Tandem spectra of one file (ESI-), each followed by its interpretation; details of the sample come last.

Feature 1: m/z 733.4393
733.4393  100 C37H65O14- precursor | 255.2328  81 C16H31O2- | 715.4287  40 C37H63O13- (H2O lost) | 85.0296  20 C4H5O2- | 113.0246  18 C5H5O3-
75.0088  18 C2H3O3- | 209.1184  17 C12H17O3- | 71.0138  17 C3H3O2- | 201.1132  17 C10H17O4- | 61.9883  14
59.0138  11 C2H3O2- | 99.0090  11 C4H3O3- | 716.4315  11 | 256.2362  8 | 689.4152  7
87.0088  7 C3H3O3- | 72.9931  6 C2HO3- | 95.0137  4 C5H3O2- | 175.0250  3 | 117.0198  3
249.0610  2
Ion formula probably C37H65O14-. (p = 0.81). CE 27.5.

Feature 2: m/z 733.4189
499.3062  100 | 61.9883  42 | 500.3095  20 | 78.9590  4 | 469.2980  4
Candidate ion formulas, none certain: C39H62N2O9P- (100% of fragment height). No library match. CE 27.5.

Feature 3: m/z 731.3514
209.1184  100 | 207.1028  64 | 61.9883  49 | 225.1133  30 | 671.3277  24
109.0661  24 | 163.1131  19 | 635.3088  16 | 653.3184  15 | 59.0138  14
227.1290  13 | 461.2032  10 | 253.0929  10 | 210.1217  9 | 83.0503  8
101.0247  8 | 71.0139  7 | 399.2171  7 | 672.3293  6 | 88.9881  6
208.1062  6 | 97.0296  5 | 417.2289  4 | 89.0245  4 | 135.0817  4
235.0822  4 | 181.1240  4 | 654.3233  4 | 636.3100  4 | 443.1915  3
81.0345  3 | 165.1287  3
Fragments with one fitting formula: 163.1131 C11H15O-, 109.0661 C7H9O-, 101.0247 C4H5O3-, 97.0296 C5H5O2-, 83.0503 C5H7O-, 71.0139 C3H3O2-, 59.0138 C2H3O2-. No confident formula. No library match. CE 27.5.

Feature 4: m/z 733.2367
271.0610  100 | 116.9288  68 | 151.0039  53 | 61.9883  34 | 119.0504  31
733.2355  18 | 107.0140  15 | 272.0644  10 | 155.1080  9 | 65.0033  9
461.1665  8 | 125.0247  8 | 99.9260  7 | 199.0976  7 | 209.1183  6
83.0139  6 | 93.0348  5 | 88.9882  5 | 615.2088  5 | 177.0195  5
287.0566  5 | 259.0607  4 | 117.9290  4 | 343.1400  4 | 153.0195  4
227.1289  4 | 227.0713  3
Fragments with one fitting formula: 155.1080 C9H15O2-, 125.0247 C6H5O3-, 83.0139 C4H3O2-. No confident formula. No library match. CE 27.5.

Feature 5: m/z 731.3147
163.0402  100 C9H7O3- | 119.0504  93 C8H7O- | 325.0927  19 C15H17O8- | 164.0435  5 | 120.0536  4
Ion formula probably C34H51O17-. (p = 0.66). CE 27.5.

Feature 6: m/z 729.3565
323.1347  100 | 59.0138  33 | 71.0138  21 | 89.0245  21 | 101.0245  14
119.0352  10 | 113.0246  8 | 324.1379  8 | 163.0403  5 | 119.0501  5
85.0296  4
Fragments with one fitting formula: 119.0352 C4H7O4-, 113.0246 C5H5O3-, 101.0245 C4H5O3-, 89.0245 C3H5O3-, 71.0138 C3H3O2-, 59.0138 C2H3O2-. Possible markers: 89.0245 (lactate). Candidate ion formulas, none certain: C32H57O18- (100% of fragment height). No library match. CE 27.5.

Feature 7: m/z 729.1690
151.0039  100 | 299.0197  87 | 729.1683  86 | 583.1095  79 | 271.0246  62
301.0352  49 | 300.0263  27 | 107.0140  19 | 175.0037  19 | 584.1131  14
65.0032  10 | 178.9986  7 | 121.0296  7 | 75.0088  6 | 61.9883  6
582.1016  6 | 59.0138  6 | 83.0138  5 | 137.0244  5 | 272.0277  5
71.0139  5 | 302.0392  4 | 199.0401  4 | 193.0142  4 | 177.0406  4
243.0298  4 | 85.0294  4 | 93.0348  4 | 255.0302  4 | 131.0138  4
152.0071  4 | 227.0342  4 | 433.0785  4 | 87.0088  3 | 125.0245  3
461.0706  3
Fragments with one fitting formula: 83.0138 C4H3O2-, 75.0088 C2H3O3-, 71.0139 C3H3O2-, 59.0138 C2H3O2-. No confident formula. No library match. CE 27.5.

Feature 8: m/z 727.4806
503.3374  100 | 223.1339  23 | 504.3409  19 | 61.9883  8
Candidate ion formulas, none certain: C42H68N2O6P- (100% of fragment height). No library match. CE 27.5.

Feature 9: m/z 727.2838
163.0403  100 C9H7O3- | 119.0504  97 C8H7O- | 325.0927  19 C15H17O8- | 221.1183  10 C13H17O3- | 203.1078  5 C13H15O2-
164.0436  5 | 120.0537  5 | 59.0137  4 C2H3O2-
Ion formula probably C34H47O17-. (p = 0.80). CE 27.5.

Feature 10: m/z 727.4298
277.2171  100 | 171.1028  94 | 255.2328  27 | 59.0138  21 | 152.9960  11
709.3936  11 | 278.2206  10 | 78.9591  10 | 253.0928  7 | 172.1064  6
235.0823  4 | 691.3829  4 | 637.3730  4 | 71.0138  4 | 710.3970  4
Fragments with one fitting formula: 171.1028 C9H15O3-, 59.0138 C2H3O2-. No confident formula. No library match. CE 27.5.

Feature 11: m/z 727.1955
87.0088  100 C3H3O3- | 85.0295  60 C4H5O2- | 175.0249  54 C6H7O6- | 59.0138  40 C2H3O2- | 199.0249  36 C8H7O6-
97.0296  28 C5H5O2- | 727.1950  28 C28H39O22- precursor | 217.0352  22 C8H9O7- | 95.0139  21 C5H3O2- | 71.0138  21 C3H3O2-
387.0933  19 C16H19O11- | 709.1852  19 C28H37O21- (H2O lost) | 303.0719  19 C12H15O9- | 113.0246  17 C5H5O3- | 127.0403  16 C6H7O3-
73.0295  15 C3H5O2- | 139.0039  15 | 115.0038  11 C4H3O4- | 157.0144  11 C6H5O5- | 69.0346  10 C4H5O-
111.0088  10 C5H3O3- | 103.0403  9 C4H7O3- | 405.1034  9 C16H21O12- | 109.0297  9 C6H5O2- | 345.0825  9 C14H17O10-
623.1462  8 C24H31O19- (C4H8O3 lost) | 93.0346  8 C6H5O- | 321.0821  8 C12H17O10- | 137.0244  7 C7H5O3- | 57.0345  7 C3H5O-
145.0507  7 C6H9O4- | 81.0347  5 C5H5O- | 99.0454  5 C5H7O2- | 83.0137  5 C4H3O2- | 710.1859  4
169.0507  4 C8H9O4-
Ion C28H39O22-, likely [M-H]- of C28H40O22; structure open. (p = 0.75). CE 27.5.

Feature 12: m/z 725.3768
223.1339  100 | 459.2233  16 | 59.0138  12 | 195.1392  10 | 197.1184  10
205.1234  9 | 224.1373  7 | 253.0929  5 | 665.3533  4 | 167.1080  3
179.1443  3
Fragments with one fitting formula: 59.0138 C2H3O2-. Candidate ion formulas, none certain: C37H57O14- (92% of fragment height). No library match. CE 27.5.

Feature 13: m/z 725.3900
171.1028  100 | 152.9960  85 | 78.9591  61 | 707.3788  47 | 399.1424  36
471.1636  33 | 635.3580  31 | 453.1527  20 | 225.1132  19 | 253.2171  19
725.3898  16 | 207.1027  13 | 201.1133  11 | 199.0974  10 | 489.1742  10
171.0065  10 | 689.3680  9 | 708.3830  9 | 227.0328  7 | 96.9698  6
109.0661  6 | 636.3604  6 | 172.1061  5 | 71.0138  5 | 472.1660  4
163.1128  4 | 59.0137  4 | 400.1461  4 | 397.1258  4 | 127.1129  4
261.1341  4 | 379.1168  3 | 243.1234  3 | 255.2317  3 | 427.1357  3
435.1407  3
Fragments with one fitting formula: 171.1028 C9H15O3-, 109.0661 C7H9O-. Candidate ion formulas, none certain: C34H62O14P- (97% of fragment height). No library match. CE 27.5.

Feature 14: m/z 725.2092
563.1561  100 C30H27O11- (C6H10O5 lost) | 725.2101  82 C36H37O16- precursor | 289.0718  47 C15H13O6- | 562.1483  41 C30H26O11-• | 257.0465  28 C14H9O5-
273.0760  27 | 245.0452  23 C13H9O5- | 272.0687  21 C15H12O5-• | 564.1602  20 | 285.0404  18 C15H9O6-
61.9883  15 | 257.0826  14 C15H13O4- | 547.1242  13 C29H23O11- (C7H14O5 lost) | 305.0670  11 C15H13O7- | 187.0766  10 C12H11O2-
217.0503  9 C12H9O4- | 229.0502  8 C13H9O4- | 271.0622  8 C15H11O5- | 287.0563  8 C15H11O6- | 421.0699  7
527.1323  7 | 290.0759  7 | 227.0354  6 C13H7O4- | 243.0298  6 C13H7O5- | 509.1236  6
411.0890  6 C25H15O6- | 605.1669  6 C32H29O12- (C4H8O4 lost) | 465.0972  5 | 455.1171  5 | 422.0782  5
59.0137  4 C2H3O2- | 151.0038  4 | 246.0517  4 | 466.1031  4 | 485.0840  4
304.0588  4
Ion formula probably C36H37O16-. (p = 0.58). CE 27.5.

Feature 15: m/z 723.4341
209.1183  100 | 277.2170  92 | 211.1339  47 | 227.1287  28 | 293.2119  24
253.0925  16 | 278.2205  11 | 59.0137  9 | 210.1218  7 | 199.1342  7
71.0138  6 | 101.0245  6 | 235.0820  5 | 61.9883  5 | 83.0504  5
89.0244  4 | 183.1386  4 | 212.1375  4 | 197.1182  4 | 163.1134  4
Fragments with one fitting formula: 101.0245 C4H5O3-, 83.0504 C5H7O-, 71.0138 C3H3O2-, 59.0137 C2H3O2-. Candidate ion formulas, none certain: C38H64N2O9P- (97% of fragment height). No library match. CE 27.5.

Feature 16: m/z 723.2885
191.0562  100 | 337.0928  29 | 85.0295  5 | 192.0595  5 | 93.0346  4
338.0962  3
Fragments with one fitting formula: 85.0295 C4H5O2-. Candidate ion formulas, none certain: C35H47O16- (94% of fragment height). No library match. CE 27.5.
